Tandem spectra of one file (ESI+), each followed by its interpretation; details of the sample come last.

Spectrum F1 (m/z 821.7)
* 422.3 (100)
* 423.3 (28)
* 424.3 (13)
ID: Best ion formula, uncertain: C48H98N2NaO2S2+. Estimated probability 0.52. Retention time: 422 s.

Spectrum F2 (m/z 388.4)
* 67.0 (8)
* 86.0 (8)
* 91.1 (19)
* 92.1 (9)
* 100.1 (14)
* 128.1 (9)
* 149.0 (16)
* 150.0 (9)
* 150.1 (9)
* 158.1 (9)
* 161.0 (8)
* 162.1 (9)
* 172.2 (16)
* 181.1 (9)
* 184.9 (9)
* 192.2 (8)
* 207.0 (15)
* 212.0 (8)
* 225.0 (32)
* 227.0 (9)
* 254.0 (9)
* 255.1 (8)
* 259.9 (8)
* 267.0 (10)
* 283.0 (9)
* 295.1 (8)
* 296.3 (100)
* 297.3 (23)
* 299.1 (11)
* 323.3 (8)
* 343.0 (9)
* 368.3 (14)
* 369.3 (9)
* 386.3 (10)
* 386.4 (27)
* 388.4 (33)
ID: Tentatively N-Benzyldimethylstearyl ammonium, CCCCCCCCCCCCCCCCCC[N+](C)(C)Cc1ccccc1 or a related isomer (C27H50N, [M]+). Retention time: 431 s.

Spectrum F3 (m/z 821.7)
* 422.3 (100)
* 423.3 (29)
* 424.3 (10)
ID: Best ion formula, uncertain: C48H98N2NaO2S2+. Estimated probability 0.52. Retention time: 421 s.

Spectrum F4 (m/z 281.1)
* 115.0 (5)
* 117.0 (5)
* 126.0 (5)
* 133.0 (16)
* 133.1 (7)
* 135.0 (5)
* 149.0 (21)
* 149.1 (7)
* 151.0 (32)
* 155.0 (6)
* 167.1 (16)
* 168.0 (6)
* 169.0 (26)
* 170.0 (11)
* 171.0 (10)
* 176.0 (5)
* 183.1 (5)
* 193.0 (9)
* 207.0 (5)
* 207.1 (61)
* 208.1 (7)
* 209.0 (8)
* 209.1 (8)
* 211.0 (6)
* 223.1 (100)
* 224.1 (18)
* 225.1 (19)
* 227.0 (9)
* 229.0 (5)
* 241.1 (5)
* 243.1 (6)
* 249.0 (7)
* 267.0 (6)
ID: Reads as siloxane background ion. Estimated probability 0.95. Retention time: 428 s.

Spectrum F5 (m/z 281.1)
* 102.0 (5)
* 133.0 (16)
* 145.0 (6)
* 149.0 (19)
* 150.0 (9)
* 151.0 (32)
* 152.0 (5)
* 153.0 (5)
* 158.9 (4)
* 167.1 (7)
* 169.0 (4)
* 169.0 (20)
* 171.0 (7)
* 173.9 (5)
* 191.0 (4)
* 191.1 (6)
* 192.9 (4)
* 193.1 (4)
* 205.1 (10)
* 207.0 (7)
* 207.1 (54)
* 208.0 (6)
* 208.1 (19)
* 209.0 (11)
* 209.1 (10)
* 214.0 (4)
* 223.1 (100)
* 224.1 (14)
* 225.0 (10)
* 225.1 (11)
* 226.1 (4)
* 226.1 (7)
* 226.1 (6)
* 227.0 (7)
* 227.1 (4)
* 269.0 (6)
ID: Reads as siloxane background ion. Estimated probability 0.95. Retention time: 429 s.

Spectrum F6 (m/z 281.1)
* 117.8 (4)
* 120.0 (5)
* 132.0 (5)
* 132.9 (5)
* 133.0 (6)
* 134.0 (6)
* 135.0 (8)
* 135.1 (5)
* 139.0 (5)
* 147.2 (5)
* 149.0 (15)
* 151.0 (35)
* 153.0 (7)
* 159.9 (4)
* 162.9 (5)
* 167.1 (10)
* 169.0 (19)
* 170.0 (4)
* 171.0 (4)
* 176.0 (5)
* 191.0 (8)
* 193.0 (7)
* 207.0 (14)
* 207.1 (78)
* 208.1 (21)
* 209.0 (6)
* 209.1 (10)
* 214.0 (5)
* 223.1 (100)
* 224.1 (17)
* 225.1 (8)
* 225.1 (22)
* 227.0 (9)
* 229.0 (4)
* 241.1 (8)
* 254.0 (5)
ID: Reads as siloxane background ion. Estimated probability 0.95. Retention time: 446 s.

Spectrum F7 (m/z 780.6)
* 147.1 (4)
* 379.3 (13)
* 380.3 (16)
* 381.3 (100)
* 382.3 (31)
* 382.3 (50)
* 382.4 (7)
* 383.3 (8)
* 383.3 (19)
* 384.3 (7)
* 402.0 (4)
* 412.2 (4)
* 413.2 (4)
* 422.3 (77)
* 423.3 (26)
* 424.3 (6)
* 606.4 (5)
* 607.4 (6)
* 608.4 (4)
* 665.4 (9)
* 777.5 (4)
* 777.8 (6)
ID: Best ion formula, uncertain: C46H86NO8+. Estimated probability 0.51. Retention time: 422 s.

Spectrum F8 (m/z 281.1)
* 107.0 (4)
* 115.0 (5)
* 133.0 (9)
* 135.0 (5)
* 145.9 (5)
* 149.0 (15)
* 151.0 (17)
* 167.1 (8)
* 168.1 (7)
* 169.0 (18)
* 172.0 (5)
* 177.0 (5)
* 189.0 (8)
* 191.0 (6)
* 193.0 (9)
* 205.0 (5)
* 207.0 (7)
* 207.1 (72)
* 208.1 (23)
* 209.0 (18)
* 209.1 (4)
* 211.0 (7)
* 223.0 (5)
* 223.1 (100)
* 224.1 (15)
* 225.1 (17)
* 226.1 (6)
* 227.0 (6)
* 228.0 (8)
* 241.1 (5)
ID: Reads as siloxane background ion. Estimated probability 0.95. Retention time: 447 s.

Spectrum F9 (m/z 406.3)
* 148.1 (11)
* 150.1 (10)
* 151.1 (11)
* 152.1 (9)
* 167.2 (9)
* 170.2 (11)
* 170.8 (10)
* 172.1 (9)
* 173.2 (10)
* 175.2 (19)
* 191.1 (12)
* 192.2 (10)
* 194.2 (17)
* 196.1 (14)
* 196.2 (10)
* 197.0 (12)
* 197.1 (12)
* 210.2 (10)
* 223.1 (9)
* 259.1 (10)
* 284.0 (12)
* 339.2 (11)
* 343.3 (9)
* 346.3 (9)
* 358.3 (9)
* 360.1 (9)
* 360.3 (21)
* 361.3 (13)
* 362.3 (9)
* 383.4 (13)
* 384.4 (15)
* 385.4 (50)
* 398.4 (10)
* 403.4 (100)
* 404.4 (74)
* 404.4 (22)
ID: Best ion formula, uncertain: C23H45NNaO3+. Another ion of the same compound would help confirm this. Retention time: 498 s.

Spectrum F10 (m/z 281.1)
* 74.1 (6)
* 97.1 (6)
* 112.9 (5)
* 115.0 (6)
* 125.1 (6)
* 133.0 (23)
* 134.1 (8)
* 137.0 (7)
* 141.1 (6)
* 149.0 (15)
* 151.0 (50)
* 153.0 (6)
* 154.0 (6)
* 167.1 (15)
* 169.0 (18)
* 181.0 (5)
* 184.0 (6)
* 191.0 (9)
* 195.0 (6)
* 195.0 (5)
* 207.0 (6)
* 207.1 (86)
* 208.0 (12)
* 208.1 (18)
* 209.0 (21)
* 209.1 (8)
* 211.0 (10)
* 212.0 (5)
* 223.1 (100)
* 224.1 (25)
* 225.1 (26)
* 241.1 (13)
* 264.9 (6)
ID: Reads as siloxane background ion. Estimated probability 0.95. Retention time: 448 s.

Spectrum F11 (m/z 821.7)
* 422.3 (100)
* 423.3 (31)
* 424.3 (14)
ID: Best ion formula, uncertain: C48H98N2NaO2S2+. Estimated probability 0.52. Retention time: 437 s.

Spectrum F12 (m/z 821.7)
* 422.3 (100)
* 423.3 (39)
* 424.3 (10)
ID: Best ion formula, uncertain: C48H98N2NaO2S2+. Estimated probability 0.52. Retention time: 493 s.

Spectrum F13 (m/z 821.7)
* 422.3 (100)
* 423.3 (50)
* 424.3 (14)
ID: Best ion formula, uncertain: C48H98N2NaO2S2+. Estimated probability 0.52. Retention time: 494 s.

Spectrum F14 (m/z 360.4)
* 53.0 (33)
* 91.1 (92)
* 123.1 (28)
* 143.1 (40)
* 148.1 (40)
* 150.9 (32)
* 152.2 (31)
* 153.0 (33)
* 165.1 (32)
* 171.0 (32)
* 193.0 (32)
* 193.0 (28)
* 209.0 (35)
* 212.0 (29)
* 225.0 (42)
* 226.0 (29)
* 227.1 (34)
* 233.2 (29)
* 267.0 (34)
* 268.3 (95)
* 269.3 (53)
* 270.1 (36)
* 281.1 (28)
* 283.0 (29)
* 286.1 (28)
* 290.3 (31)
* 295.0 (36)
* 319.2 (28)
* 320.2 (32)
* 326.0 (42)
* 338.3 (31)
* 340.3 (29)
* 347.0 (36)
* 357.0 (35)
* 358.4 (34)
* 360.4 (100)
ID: Tentatively Cetalkonium, CCCCCCCCCCCCCCCC[N+](C)(C)Cc1ccccc1 or a related isomer (C25H46N, [M]+). Retention time: 417 s.

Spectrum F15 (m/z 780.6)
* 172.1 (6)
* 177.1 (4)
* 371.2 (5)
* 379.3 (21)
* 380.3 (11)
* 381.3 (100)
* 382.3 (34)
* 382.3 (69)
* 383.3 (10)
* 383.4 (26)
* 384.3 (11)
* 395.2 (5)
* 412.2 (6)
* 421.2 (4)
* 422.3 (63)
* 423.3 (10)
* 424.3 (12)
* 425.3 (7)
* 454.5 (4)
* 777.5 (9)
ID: Best ion formula, uncertain: C46H86NO8+. Estimated probability 0.51. Retention time: 425 s.

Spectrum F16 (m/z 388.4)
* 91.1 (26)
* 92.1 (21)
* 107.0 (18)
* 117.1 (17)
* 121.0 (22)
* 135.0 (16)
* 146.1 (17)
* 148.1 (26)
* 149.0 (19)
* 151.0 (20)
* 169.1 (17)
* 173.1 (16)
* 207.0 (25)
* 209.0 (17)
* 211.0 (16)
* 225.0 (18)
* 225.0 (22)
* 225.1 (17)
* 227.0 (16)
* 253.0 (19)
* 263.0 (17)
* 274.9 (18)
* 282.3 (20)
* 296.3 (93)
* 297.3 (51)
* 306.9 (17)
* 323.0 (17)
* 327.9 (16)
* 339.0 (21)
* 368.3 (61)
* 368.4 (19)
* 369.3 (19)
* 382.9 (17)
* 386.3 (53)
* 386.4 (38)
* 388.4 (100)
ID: Tentatively N-Benzyldimethylstearyl ammonium, CCCCCCCCCCCCCCCCCC[N+](C)(C)Cc1ccccc1 or a related isomer (C27H50N, [M]+). Retention time: 432 s.

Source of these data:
Acquired on: maXis
Run type: blank
Data set: ICBG Stuffs Upload
Keywords: proteomics
Repository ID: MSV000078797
